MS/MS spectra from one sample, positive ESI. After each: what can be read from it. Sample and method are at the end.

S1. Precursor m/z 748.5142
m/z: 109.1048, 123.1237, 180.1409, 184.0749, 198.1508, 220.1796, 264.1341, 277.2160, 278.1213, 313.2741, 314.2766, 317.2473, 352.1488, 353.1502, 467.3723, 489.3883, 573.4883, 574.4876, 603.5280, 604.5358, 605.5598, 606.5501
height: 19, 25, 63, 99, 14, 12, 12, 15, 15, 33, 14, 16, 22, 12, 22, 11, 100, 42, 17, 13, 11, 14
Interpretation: Tentatively the lipid PS 33:1 (C39H74NO10P, [M+H]+). This scan alone may not settle the call. (p = 0.67). tR 8.2 min.
Annotated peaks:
  184.0749 C5H15NO4P+
  198.1508 C11H20NO2+
  277.2160 C18H29O2+
  278.1213 C18H16NO2+
  313.2741 C19H37O3+
  317.2473 C21H33O2+
  353.1502 C17H23NO7+•
  467.3723 C28H51O5+
  573.4883 C37H65O4+
  574.4876 C36H64NO4+
  603.5280 C38H69NO4+•
  604.5358 C38H70NO4+
  606.5501 C38H72NO4+

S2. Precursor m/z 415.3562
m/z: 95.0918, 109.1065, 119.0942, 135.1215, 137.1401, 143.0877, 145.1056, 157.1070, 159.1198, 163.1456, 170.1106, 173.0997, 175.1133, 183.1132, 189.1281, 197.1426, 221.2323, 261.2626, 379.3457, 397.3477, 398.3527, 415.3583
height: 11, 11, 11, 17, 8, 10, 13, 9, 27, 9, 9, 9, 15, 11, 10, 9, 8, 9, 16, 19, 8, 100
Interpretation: Ion formula C28H47O2+; adduct and structure open. tR 8.4 min.

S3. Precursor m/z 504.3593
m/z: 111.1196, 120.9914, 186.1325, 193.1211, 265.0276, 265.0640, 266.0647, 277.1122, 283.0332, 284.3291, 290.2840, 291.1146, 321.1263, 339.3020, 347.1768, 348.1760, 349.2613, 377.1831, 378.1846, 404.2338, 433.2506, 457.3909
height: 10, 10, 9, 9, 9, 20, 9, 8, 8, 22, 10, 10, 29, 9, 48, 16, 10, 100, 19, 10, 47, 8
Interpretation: Best ion formula, uncertain: C30H51NO3P+. Much of the strong signal is not assigned to this ion. tR 8.5 min.

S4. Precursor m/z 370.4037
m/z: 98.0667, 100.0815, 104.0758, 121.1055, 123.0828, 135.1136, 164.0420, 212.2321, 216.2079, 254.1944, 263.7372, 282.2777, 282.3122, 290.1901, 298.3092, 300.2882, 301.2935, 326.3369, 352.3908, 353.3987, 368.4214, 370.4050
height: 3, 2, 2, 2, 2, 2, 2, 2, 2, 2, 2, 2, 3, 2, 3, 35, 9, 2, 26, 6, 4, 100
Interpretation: Best ion formula, uncertain: C24H52NO+. tR 8.6 min.

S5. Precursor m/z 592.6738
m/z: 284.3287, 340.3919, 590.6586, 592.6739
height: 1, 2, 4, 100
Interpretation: Ion formula C41H86N+; adduct and structure open. This scan alone may not settle the call. tR 8.7 min.

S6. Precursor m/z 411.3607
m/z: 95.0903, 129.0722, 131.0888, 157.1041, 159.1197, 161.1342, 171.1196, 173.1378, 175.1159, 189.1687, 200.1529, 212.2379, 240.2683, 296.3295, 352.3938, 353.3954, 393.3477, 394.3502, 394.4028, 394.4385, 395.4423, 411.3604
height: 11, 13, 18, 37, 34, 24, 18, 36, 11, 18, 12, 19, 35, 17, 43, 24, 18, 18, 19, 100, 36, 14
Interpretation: Best ion formula, uncertain: C29H47O+. Much of the strong signal is not assigned to this ion. tR 8.7 min.

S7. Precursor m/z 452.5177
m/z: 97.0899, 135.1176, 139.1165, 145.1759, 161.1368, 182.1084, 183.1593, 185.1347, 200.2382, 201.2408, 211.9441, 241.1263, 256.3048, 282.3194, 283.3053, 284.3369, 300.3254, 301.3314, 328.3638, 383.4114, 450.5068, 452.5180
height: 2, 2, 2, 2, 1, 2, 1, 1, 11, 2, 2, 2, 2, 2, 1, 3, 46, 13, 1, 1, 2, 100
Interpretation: Best ion formula, uncertain: C31H66N+. tR 8.8 min.

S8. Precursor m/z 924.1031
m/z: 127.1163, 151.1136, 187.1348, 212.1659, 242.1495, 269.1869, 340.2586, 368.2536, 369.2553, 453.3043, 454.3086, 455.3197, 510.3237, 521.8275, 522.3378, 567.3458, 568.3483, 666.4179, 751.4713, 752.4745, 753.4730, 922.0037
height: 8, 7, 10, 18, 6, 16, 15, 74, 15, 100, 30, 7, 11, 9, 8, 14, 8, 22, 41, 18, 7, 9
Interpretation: Low-mass fragments fit 151.1136 C10H15O+. No confident formula. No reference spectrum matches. tR 8.9 min.

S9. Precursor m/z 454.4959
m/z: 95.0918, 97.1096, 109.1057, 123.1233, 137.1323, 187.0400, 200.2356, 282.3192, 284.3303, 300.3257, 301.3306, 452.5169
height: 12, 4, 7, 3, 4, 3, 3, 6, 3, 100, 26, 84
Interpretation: Best ion formula, uncertain: C30H64NO+. Much of the strong signal is not assigned to this ion. tR 9.0 min.

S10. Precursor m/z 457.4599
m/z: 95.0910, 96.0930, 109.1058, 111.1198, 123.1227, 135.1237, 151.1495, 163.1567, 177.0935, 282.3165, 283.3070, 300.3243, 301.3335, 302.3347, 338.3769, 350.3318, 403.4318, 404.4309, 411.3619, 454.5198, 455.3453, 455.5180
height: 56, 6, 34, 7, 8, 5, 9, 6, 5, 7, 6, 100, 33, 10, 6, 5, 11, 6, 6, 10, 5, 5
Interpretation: Mass differences fit 3 H2O to 403.4318. Low-mass fragments fit 163.1567 C6H19N4O+, 151.1495 C11H19+. No confident formula. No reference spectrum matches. tR 9.0 min.

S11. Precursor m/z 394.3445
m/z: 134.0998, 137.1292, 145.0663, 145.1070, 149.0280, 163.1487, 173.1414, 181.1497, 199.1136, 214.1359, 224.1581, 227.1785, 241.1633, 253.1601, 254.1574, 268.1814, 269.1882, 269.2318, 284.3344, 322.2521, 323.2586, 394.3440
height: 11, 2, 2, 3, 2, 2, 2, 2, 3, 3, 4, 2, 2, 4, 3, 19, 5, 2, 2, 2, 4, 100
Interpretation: Low-mass fragments fit 163.1487 C12H19+. No confident formula. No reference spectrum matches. tR 9.0 min.

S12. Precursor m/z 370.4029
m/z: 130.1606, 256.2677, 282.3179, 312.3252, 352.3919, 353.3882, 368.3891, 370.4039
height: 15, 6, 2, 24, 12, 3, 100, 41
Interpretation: Low-mass fragments fit 130.1606 C8H20N+. Formula candidates: C24H52NO+ (score 0.89, explains 41%). If right, neutral C24H51NO, [M+H]+. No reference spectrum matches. tR 9.2 min.

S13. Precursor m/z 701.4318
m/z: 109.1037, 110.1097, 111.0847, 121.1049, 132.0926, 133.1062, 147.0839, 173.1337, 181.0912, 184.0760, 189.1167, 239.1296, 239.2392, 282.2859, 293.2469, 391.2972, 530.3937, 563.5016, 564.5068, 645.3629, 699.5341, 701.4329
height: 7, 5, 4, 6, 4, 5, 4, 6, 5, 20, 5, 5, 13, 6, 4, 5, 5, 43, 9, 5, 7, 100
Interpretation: Low-mass fragments fit 173.1337 C13H17+. No confident formula. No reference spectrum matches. tR 9.2 min.

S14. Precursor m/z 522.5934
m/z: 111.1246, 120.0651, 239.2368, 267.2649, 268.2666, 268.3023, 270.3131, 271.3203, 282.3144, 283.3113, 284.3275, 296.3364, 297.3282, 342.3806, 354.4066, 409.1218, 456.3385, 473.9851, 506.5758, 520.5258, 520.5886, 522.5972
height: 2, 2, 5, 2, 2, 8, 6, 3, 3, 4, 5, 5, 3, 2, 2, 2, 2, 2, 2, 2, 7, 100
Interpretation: Best ion formula, uncertain: C36H76N+. tR 9.3 min.

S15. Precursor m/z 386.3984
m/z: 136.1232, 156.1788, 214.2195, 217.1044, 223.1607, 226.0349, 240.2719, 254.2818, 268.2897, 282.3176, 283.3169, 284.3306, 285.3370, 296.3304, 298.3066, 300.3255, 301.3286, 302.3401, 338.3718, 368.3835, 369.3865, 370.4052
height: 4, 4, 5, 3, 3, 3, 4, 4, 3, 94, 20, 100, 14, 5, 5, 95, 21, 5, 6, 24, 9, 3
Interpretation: Formula candidates: C24H52NO2+ (score 0.56, explains 39%). If right, neutral C24H51NO2, [M+H]+. Assuming C24H52NO2+: main product ions: 300.3255 C19H42NO+, 284.3306 C19H42N+, 282.3176 C19H40N+. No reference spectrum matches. tR 9.4 min.

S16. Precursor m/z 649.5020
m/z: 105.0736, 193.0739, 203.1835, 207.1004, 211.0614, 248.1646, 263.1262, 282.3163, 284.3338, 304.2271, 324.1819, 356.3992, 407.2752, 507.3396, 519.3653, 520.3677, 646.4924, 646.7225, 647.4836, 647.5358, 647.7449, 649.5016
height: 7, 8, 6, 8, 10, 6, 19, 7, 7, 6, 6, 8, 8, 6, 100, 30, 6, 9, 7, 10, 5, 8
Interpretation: Best ion formula, uncertain: C37H70NaO7+. This scan alone may not settle the call. (p = 0.75). tR 9.5 min.
Annotated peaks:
  207.1004 C10H16NaO3+
  211.0614 C10H11O5+
  263.1262 C13H20NaO4+
  519.3653 C29H52NaO6+
  649.5016 C37H70NaO7+ (precursor)

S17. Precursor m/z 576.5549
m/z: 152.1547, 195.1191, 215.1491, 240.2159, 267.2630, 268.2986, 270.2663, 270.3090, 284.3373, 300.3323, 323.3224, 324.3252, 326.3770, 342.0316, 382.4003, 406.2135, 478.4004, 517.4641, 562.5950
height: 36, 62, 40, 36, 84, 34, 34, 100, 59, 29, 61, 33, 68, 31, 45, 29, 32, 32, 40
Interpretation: Best ion formula, uncertain: C34H74NO5+. This scan alone may not settle the call. Much of the strong signal is not assigned to this ion. tR 9.7 min.

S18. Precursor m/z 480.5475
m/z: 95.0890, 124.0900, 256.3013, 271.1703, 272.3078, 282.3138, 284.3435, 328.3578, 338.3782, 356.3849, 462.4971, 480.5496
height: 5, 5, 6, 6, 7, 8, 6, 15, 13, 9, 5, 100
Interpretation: Best ion formula, uncertain: C33H70N+. This scan alone may not settle the call. tR 9.7 min.

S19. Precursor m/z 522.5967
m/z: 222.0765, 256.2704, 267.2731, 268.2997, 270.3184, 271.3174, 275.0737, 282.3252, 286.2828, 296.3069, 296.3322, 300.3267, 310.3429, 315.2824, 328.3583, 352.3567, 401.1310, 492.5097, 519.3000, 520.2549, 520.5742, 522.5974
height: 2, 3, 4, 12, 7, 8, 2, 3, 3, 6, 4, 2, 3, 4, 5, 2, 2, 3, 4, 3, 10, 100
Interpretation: Best ion formula, uncertain: C36H76N+. tR 9.8 min.

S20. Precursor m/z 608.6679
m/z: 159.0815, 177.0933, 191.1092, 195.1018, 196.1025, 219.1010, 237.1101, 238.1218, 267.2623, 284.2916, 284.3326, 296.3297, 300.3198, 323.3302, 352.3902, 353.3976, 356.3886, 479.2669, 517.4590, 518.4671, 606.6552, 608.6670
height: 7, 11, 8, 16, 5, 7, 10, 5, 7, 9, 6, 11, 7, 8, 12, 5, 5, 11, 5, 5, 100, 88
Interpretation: Formula candidates: C41H86NO+ (score 0.19, explains 32%). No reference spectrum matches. tR 9.9 min.

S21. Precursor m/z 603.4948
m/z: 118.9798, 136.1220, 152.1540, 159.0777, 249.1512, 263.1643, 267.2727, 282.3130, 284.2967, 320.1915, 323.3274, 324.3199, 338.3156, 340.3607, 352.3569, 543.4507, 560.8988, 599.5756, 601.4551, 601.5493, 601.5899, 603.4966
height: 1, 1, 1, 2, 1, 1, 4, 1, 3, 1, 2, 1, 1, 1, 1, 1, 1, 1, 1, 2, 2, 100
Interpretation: Best ion formula, uncertain: C38H67O5+. This scan alone may not settle the call. tR 10.0 min.

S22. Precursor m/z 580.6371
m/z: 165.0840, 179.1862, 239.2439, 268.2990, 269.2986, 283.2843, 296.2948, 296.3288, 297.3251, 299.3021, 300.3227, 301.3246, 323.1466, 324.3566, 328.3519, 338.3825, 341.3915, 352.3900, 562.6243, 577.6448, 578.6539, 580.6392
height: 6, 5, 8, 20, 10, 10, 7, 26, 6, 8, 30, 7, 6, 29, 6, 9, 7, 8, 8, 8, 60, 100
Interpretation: Best ion formula, uncertain: C39H82NO+. This scan alone may not settle the call. tR 10.1 min.

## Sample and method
Mass spectrometer: impact
Study design: Extracts of Trachymyrmex septentrionalis fungus garden and ants (adults, and treated groups) colonized or treated with three Trichoderma strains, compared with PBS control. The design aims to profile metabolites produced by Trichoderma in fungus gardens.
Run type: blank
Title: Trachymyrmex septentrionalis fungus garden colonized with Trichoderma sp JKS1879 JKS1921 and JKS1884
Tags: Fungus garden, Trichoderma
